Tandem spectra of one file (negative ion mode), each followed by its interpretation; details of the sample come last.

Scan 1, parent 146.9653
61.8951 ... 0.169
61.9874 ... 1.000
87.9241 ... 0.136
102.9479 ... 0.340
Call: Likely inorganic or metal-containing ion. This scan alone may not settle the call. The spectrum may be mixed. Elutes at 3.5 min. Collision energy 57.

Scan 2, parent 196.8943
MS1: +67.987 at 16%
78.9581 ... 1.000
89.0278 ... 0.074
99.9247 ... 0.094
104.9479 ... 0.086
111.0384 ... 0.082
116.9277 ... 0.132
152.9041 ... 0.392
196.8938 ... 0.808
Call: Losses from the precursor: CO2 to 152.9041. Elutes at 3.5 min. Collision energy 57.

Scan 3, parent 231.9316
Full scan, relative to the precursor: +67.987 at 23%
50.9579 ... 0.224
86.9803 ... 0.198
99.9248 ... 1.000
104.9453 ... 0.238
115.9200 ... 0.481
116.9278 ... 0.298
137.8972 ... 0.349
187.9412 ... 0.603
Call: Likely inorganic or metal-containing ion. Elutes at 3.5 min. Collision energy 57.

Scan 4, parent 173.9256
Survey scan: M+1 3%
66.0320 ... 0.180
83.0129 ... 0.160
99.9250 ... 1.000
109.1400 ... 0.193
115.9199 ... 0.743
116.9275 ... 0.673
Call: Likely metal adduct ion. Elutes at 3.5 min. Collision energy 57.

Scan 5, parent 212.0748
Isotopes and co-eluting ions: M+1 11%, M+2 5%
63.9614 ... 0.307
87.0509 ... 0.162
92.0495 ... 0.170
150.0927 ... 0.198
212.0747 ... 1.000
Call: Best ion formula, uncertain: C10H14NO2S-. Elutes at 3.5 min. Collision energy 57.
Candidates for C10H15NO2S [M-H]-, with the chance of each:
- CC1(C)C2CCC13CS(=O)(=O)N=C3C2 10%
- something else 90%
Peak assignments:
- 212.0747: C10H14NO2S- (precursor)
- 150.0927: C9H12NO- (CH2OS lost)
- 92.0495: C6H6N-

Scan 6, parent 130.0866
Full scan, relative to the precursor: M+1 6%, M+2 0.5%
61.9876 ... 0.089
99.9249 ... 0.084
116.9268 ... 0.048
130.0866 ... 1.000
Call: Best ion formula, uncertain: C6H12NO2-. Elutes at 3.6 min. Collision energy 57.

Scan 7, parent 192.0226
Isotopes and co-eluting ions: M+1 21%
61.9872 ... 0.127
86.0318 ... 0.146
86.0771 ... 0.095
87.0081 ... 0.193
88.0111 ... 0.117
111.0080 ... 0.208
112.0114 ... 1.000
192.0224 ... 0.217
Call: Composition C6H7O7-; not identified further. What was isolated is the M+1 isotope of that ion. Elutes at 3.6 min. Collision energy 57.

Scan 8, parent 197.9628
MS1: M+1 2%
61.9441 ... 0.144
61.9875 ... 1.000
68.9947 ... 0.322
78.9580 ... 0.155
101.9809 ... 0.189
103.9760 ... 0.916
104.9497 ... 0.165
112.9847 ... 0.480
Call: Reads as salt cluster ion (C2NO5F3Na-). Elutes at 3.6 min. Collision energy 57.

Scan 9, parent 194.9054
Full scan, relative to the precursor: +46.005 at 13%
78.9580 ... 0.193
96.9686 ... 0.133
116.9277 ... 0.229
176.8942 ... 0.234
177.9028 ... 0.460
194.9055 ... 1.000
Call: Likely inorganic or metal-containing ion. Elutes at 3.6 min. Collision energy 57.

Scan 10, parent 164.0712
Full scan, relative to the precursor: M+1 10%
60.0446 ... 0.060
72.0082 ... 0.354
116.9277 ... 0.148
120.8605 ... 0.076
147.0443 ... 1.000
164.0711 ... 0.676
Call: Likely Phenylalanine, NC(Cc1ccccc1)C(=O)O (C9H11NO2, [M-H]-). Elutes at 3.6 min. Collision energy 57.
Candidates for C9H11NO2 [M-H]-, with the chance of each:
- Phenylalanine, NC(Cc1ccccc1)C(=O)O 75%
- something else 25%
Peak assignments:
- 164.0711: C9H10NO2- (precursor)
- 147.0443: C9H7O2- (NH3 lost)
- 72.0082: C2H2NO2- (C7H8 lost)
- 60.0446: C2H6NO-

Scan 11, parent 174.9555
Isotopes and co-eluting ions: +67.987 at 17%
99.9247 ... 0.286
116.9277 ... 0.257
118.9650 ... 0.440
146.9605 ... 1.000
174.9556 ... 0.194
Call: Likely inorganic or metal-containing ion. Elutes at 3.6 min. Collision energy 57.

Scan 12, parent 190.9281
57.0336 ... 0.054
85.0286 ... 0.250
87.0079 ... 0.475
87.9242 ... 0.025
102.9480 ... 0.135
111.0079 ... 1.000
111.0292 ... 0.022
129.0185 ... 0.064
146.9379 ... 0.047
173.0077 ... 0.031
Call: Likely inorganic or metal-containing ion. This scan alone may not settle the call. The spectrum may be mixed. Elutes at 3.6 min. Collision energy 57.

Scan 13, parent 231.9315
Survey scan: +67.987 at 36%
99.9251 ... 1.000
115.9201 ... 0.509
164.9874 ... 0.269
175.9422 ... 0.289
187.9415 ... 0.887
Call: Likely inorganic or metal-containing ion. Elutes at 3.6 min. Collision energy 57.

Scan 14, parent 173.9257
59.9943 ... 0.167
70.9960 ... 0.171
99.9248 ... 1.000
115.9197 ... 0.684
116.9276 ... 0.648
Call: Likely metal adduct ion. Elutes at 3.6 min. Collision energy 57.

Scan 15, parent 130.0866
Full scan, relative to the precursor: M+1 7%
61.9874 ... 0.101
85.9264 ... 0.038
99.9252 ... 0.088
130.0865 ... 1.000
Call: Best ion formula, uncertain: C6H12NO2-. Elutes at 3.6 min. Collision energy 57.

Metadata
Mass spectrometer: Thermo Q Exactive HF hybrid Orbitrap
Preparation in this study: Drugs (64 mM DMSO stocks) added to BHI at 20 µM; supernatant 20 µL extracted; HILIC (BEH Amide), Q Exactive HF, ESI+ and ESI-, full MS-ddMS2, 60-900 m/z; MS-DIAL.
This injection: run type: medium control; material: bacterial growth medium; medium: Brain Heart Infusion; dose: 20 µM; treatment: Desipraminehydrochloride
Dataset: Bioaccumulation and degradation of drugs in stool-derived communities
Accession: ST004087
